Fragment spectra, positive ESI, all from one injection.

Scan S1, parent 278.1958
81.0701 15
83.0855 34
87.0441 23
89.0597 870 C4H9O2+ (loss of C9H19NO3)
107.0703 20
111.0804 19
133.0859 999 C6H13O3+ (loss of C7H15NO2)
155.1066 176
178.0865 46
Annotation: C13H28NO5+; most likely C13H24O5 as [M+NH4]+. No structure assigned. Confidence 0.86. Retention 194 s.

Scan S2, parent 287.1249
81.0700 159 C6H9+
89.0598 150
109.0648 185 C7H9O+ (loss of C8H11NaO3)
113.0597 999 C6H9O2+ (loss of C9H11NaO2)
127.0753 113 C7H11O2+ (loss of C8H9NaO2)
153.0910 209 C9H13O2+ (loss of C6H7NaO2)
181.0859 628 C10H13O3+ (loss of C5H7NaO)
199.0963 385 C10H15O4+ (loss of C5H5Na)
243.1224 75
287.1238 273 precursor
Annotation: Best ion formula, uncertain: C15H20NaO4+. Confidence 0.80. Retention 195 s.

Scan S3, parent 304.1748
81.0700 40 C6H9+
89.0597 67 C4H9O2+
109.0648 55 C7H9O+ (loss of C7H17NO5)
113.0596 403 C6H9O2+ (loss of C8H17NO4)
127.0753 52 C7H11O2+ (loss of C7H15NO4)
153.0909 79 C9H13O2+ (loss of C5H13NO4)
181.0859 340
199.0964 288 C10H15O4+ (loss of C4H11NO2)
243.1228 44 C12H19O5+ (loss of C2H7NO)
287.1485 999 C14H23O6+ (loss of NH3)
Annotation: Best ion formula, uncertain: C14H26NO6+. Confidence 0.62. Retention 196 s.

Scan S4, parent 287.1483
81.0700 155 C6H9+
89.0597 131 C4H9O2+ (loss of C10H14O4)
109.0648 164 C7H9O+ (loss of C7H14O5)
113.0597 999 C6H9O2+ (loss of C8H14O4)
127.0753 113 C7H11O2+ (loss of C7H12O4)
153.0910 210 C9H13O2+ (loss of C5H10O4)
181.0859 672 C10H13O3+ (loss of C4H10O3)
199.0964 389 C10H15O4+ (loss of C4H8O2)
243.1221 68 C12H19O5+ (loss of C2H4O)
287.1492 686 precursor
Annotation: Best ion formula, uncertain: C14H23O6+. The call may need more than this one scan. Confidence 0.64. Retention 197 s.
Structure candidates for C14H22O6 [M+H]+, most likely first: 37% C=C(C)C(=O)OCCOCCOCCOC(=O)C(=C)C; 63% not listed

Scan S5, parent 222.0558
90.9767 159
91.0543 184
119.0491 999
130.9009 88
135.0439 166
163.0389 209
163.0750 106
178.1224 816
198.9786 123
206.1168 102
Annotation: Best ion formula, uncertain: C9H13NNaO2S+. This ion alone may not settle the call. Retention 197 s.

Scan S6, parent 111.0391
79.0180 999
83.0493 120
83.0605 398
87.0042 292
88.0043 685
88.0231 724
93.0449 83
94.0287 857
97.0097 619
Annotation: Not annotated. Retention 201 s.

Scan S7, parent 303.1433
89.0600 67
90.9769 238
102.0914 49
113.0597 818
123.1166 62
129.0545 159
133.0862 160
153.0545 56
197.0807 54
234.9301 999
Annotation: C14H23O7+; most likely C14H22O7 as [M+H]+. No structure assigned. Some main peaks are unassigned, so the spectrum may be mixed. Retention 202 s.

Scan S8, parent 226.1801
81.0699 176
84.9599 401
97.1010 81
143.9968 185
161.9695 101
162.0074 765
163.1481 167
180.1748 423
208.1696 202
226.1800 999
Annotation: Best ion formula, uncertain: C13H24NO2+. Retention 206 s.

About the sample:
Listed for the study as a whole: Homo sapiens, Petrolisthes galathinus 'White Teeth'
Acquired on: Q Exactive
Preparation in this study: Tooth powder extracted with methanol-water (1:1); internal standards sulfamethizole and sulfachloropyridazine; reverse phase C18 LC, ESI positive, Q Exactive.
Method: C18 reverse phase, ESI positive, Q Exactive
Extract: methanol-water (1:1)
Title: phase2 1000 teeth
